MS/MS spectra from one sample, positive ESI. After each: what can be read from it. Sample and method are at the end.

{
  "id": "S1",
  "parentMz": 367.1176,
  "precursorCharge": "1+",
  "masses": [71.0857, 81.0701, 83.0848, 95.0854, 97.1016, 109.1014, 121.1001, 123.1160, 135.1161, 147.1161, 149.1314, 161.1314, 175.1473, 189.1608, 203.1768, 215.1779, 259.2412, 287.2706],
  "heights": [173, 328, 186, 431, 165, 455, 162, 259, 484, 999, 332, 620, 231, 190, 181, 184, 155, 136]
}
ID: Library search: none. Candidate ion formulas, none certain: C21H19O6+ (73% of fragment height). Assuming C21H19O6+: assigned ions: 121.1001 C9H13+, 95.0854 C7H11+, 83.0848 C6H11+, 81.0701 C6H9+, 71.0857 C5H11+. Elutes at 26.6 min.

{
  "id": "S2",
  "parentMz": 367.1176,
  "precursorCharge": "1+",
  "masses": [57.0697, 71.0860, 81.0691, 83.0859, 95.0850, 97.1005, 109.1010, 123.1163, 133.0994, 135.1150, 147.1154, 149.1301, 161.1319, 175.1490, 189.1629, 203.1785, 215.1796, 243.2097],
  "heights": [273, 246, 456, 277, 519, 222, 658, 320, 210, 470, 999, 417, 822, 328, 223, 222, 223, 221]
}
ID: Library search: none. Formula: undetermined. Low-mass fragments fit 161.1319 C12H17+, 123.1163 C9H15+, 109.1010 C8H13+, 97.1005 C7H13+, 95.0850 C7H11+, 83.0859 C6H11+, 81.0691 C6H9+, 71.0860 C5H11+, 57.0697 C4H9+. Elutes at 26.7 min.

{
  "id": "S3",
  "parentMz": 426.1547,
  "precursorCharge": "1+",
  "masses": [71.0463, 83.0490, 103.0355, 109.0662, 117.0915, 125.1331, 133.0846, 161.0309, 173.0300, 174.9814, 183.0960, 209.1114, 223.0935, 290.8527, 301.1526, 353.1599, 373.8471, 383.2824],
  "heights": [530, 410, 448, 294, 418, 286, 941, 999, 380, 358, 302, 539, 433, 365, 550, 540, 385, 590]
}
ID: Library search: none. Formula: undetermined. Low-mass fragments fit 125.1331 C9H17+, 117.0915 C6H13O2+. Elutes at 26.7 min.

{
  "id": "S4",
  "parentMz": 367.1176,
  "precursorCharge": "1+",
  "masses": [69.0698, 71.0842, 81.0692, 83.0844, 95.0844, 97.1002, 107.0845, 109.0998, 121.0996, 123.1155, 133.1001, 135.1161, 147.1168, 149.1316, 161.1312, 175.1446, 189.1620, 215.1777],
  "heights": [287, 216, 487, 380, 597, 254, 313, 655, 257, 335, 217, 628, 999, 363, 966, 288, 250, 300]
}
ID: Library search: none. Formula: undetermined. Low-mass fragments fit 161.1312 C12H17+, 149.1316 C11H17+, 147.1168 C11H15+, 135.1161 C10H15+, 133.1001 C10H13+, 107.0845 C8H11+, 97.1002 C7H13+, 95.0844 C7H11+, 83.0844 C6H11+, 81.0692 C6H9+, 69.0698 C5H9+. Elutes at 26.7 min.

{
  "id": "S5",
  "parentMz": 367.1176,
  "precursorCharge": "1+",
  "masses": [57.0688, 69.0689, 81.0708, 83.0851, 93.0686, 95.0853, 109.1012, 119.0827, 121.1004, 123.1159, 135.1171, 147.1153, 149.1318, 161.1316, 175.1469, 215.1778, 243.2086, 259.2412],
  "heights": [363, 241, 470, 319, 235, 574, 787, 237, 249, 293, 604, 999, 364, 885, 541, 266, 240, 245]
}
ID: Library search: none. Formula: undetermined. Low-mass fragments fit 161.1316 C12H17+, 149.1318 C11H17+, 135.1171 C10H15+, 123.1159 C9H15+, 121.1004 C9H13+, 109.1012 C8H13+, 95.0853 C7H11+, 83.0851 C6H11+, 69.0689 C5H9+, 57.0688 C4H9+. Elutes at 26.8 min.

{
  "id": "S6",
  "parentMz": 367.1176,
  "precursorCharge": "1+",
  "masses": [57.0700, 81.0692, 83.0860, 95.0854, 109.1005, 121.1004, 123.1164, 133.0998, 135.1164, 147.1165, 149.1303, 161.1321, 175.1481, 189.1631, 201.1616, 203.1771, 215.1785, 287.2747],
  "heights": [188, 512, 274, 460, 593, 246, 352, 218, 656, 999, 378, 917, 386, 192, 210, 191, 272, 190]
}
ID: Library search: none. Candidate ion formulas, none certain: C22H23OS2+ (76% of fragment height). Low-mass fragments fit 161.1321 C12H17+, 147.1165 C11H15+, 135.1164 C10H15+, 123.1164 C9H15+, 121.1004 C9H13+, 109.1005 C8H13+, 95.0854 C7H11+, 83.0860 C6H11+, 81.0692 C6H9+, 57.0700 C4H9+. Elutes at 26.8 min.

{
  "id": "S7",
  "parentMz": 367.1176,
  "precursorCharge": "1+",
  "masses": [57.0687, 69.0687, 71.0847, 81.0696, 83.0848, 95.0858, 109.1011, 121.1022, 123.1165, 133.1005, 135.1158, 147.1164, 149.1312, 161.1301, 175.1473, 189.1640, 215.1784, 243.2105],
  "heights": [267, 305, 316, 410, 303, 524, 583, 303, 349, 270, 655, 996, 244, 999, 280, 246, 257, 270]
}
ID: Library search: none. Formula: undetermined. Low-mass fragments fit 147.1164 C11H15+, 135.1158 C10H15+, 133.1005 C10H13+, 123.1165 C9H15+, 109.1011 C8H13+, 95.0858 C7H11+, 83.0848 C6H11+, 81.0696 C6H9+, 71.0847 C5H11+, 69.0687 C5H9+. Elutes at 26.9 min.

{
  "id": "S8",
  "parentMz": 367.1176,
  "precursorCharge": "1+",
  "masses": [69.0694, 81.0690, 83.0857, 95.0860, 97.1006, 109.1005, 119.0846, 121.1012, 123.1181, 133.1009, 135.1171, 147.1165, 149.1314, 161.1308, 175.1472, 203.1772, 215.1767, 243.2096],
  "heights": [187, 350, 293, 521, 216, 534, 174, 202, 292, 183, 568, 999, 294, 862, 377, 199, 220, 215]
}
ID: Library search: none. Formula: undetermined. Low-mass fragments fit 149.1314 C11H17+, 147.1165 C11H15+, 135.1171 C10H15+, 133.1009 C10H13+, 121.1012 C9H13+, 119.0846 C9H11+, 109.1005 C8H13+, 97.1006 C7H13+, 95.0860 C7H11+, 83.0857 C6H11+, 81.0690 C6H9+, 69.0694 C5H9+. Elutes at 27.0 min.

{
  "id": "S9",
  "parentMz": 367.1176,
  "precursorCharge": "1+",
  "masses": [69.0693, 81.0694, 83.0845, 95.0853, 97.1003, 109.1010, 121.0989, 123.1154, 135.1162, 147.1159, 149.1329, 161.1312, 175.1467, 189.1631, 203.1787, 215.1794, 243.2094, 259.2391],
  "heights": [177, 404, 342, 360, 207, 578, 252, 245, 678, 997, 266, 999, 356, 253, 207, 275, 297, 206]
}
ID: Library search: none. Candidate ion formulas, none certain: C22H23OS2+ (75% of fragment height). Low-mass fragments fit 161.1312 C12H17+, 149.1329 C11H17+, 147.1159 C11H15+, 135.1162 C10H15+, 109.1010 C8H13+, 97.1003 C7H13+, 95.0853 C7H11+, 83.0845 C6H11+, 81.0694 C6H9+, 69.0693 C5H9+. Elutes at 27.0 min.

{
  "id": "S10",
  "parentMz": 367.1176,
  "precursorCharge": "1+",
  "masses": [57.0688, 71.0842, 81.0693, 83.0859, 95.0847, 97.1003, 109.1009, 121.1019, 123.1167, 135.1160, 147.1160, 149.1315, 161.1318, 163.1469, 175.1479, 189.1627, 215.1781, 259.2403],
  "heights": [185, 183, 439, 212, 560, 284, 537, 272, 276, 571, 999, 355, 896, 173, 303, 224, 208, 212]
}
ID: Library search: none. Candidate ion formulas, none certain: C21H19O6+ (73% of fragment height). Assuming C21H19O6+: fragments: 95.0847 C7H11+, 83.0859 C6H11+, 81.0693 C6H9+, 57.0688 C4H9+. Elutes at 27.1 min.

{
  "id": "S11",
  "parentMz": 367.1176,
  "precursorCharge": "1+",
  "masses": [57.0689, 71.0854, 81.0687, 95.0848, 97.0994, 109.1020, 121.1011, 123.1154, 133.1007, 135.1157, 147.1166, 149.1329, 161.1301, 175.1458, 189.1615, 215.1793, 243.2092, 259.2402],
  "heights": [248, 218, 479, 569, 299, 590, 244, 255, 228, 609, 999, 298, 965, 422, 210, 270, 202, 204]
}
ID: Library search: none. Formula: undetermined. Low-mass fragments fit 149.1329 C11H17+, 147.1166 C11H15+, 135.1157 C10H15+, 133.1007 C10H13+, 121.1011 C9H13+, 95.0848 C7H11+, 71.0854 C5H11+, 57.0689 C4H9+. Elutes at 27.1 min.

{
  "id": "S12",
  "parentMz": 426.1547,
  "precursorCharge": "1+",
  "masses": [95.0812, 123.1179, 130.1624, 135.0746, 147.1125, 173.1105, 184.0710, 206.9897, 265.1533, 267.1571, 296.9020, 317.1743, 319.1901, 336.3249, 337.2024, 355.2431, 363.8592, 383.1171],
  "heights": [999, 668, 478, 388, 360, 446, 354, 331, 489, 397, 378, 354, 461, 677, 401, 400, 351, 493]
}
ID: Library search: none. Formula: undetermined. Low-mass fragments fit 147.1125 C6H15N2O2+. Elutes at 27.2 min.

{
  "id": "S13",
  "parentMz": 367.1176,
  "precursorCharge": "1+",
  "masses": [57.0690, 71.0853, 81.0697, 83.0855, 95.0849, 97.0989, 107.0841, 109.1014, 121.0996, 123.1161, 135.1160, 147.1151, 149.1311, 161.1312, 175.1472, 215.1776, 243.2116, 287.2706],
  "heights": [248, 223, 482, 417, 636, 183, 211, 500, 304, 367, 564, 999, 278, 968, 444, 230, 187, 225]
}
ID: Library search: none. Formula: undetermined. Low-mass fragments fit 161.1312 C12H17+, 135.1160 C10H15+, 123.1161 C9H15+, 109.1014 C8H13+, 95.0849 C7H11+, 83.0855 C6H11+, 81.0697 C6H9+, 71.0853 C5H11+, 57.0690 C4H9+. Elutes at 27.2 min.

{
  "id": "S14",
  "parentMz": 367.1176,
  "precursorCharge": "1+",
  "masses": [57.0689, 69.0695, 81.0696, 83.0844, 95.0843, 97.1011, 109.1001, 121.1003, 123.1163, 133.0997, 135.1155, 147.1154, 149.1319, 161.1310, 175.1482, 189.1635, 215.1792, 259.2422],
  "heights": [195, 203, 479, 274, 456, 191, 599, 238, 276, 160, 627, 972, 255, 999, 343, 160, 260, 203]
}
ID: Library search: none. Formula: undetermined. Low-mass fragments fit 149.1319 C11H17+, 123.1163 C9H15+, 121.1003 C9H13+, 109.1001 C8H13+, 97.1011 C7H13+, 83.0844 C6H11+, 81.0696 C6H9+, 69.0695 C5H9+, 57.0689 C4H9+. Elutes at 27.2 min.

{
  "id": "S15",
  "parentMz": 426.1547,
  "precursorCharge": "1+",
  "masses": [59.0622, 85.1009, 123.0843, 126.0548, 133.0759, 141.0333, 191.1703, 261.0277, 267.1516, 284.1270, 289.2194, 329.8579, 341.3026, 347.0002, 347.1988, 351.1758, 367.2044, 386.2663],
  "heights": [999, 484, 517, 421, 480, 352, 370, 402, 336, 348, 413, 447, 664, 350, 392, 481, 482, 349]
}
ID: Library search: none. Formula: undetermined. Low-mass fragments fit 133.0759 C8H9N2+, 85.1009 C6H13+. Elutes at 27.3 min.

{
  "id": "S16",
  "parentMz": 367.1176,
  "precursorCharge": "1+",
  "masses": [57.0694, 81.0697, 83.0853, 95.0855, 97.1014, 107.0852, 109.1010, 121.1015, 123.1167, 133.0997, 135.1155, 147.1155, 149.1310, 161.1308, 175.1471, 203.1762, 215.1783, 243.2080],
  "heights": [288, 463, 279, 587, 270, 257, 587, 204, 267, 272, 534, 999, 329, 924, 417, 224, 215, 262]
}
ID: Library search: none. Formula: undetermined. Low-mass fragments fit 123.1167 C9H15+, 121.1015 C9H13+, 109.1010 C8H13+, 107.0852 C8H11+, 97.1014 C7H13+, 95.0855 C7H11+, 83.0853 C6H11+, 81.0697 C6H9+, 57.0694 C4H9+. Elutes at 27.3 min.

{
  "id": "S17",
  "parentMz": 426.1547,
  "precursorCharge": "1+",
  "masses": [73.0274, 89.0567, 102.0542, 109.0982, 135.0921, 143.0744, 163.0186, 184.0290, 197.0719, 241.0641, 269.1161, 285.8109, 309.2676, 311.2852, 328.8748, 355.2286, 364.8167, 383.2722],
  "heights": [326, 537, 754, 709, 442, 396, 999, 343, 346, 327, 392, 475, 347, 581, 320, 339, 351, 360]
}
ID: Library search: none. Formula: undetermined. Low-mass fragments fit 102.0542 C4H8NO2+, 73.0274 C3H5O2+. Elutes at 27.3 min.

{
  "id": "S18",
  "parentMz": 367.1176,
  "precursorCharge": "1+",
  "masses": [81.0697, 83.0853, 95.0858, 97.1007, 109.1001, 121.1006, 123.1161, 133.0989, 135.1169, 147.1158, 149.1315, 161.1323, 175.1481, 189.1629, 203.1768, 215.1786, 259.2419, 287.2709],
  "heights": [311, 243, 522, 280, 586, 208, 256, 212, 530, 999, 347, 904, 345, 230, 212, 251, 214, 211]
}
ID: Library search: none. Candidate ion formulas, none certain: C21H19O6+ (76% of fragment height); C22H23OS2+ (84% of fragment height). Assuming C21H19O6+: main product ions: 121.1006 C9H13+, 95.0858 C7H11+, 83.0853 C6H11+, 81.0697 C6H9+. Elutes at 27.4 min.

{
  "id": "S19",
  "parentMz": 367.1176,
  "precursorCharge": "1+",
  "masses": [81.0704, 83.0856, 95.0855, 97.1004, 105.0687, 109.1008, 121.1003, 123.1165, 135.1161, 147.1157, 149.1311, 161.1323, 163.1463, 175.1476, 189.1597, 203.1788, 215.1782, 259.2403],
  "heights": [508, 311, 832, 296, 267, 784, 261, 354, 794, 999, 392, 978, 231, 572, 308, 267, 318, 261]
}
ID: Tentative composition C21H19O6+. Another ion of the same compound would help confirm this. Elutes at 27.5 min.

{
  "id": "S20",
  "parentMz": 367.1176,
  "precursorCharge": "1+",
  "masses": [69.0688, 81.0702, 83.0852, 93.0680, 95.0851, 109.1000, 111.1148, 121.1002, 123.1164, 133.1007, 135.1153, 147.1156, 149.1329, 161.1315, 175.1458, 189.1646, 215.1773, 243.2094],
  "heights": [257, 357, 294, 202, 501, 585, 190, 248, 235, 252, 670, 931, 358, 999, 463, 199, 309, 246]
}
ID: Tentative composition C21H19O6+. Another ion of the same compound would help confirm this. Elutes at 27.5 min.

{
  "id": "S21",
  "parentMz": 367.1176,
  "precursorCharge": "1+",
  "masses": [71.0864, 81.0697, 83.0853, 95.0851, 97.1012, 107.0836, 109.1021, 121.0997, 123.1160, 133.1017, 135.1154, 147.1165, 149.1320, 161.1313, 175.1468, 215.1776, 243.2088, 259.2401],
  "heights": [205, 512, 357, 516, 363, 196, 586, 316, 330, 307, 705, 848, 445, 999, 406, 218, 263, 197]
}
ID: Tentative composition C21H19O6+. Another ion of the same compound would help confirm this. Elutes at 27.6 min.

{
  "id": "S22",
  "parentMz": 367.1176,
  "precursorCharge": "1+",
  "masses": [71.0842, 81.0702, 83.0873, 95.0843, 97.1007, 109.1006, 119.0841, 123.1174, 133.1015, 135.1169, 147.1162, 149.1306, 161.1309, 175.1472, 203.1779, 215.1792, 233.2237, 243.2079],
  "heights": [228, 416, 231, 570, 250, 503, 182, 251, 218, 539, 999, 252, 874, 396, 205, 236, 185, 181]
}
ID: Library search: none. Formula: undetermined. Low-mass fragments fit 147.1162 C11H15+, 135.1169 C10H15+, 133.1015 C10H13+, 123.1174 C9H15+, 109.1006 C8H13+, 97.1007 C7H13+, 81.0702 C6H9+. Elutes at 27.7 min.

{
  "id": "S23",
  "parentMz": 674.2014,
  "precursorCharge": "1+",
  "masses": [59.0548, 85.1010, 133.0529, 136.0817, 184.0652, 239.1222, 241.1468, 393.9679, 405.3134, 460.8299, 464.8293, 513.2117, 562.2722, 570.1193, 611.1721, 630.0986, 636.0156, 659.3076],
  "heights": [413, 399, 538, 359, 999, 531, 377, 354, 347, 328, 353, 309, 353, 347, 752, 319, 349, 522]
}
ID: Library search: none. Formula: undetermined. Low-mass fragments fit 85.1010 C6H13+. Elutes at 27.7 min.

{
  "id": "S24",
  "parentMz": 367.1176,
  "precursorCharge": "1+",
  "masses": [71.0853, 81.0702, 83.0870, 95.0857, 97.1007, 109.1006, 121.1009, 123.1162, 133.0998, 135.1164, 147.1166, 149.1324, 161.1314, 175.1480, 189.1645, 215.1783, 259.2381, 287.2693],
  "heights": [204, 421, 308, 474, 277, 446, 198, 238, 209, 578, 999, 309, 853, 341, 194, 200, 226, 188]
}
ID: Tentative composition C21H19O6+. Another ion of the same compound would help confirm this. Elutes at 27.7 min.

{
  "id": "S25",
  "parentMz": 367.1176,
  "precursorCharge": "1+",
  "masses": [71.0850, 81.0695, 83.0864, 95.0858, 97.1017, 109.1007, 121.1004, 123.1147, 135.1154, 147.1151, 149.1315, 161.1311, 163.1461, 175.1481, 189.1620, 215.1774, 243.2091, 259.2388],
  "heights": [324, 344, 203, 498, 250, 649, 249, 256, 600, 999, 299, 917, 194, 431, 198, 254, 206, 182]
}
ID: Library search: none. Formula: undetermined. Low-mass fragments fit 149.1315 C11H17+, 121.1004 C9H13+, 109.1007 C8H13+, 97.1017 C7H13+, 95.0858 C7H11+, 81.0695 C6H9+, 71.0850 C5H11+. Elutes at 27.8 min.

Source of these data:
Organism or sample type: Homo sapiens
Acquired on: 6520 Quadrupole Time-of-Flight LC/MS
Study design: In vitro metabolism of curcumin by human liver microsomes, analysed by LC-MS to detect curcumin metabolites.
Preparation in this study: Curcumin incubated with human liver microsomes in vitro; analysed by LC-QTOF MS on an Agilent 6520.
Treatment: curcumin
Setting: in vitro incubation
Material: human liver microsomes
Project: curcumin metabolite by human liver microsomes in vitro
MassIVE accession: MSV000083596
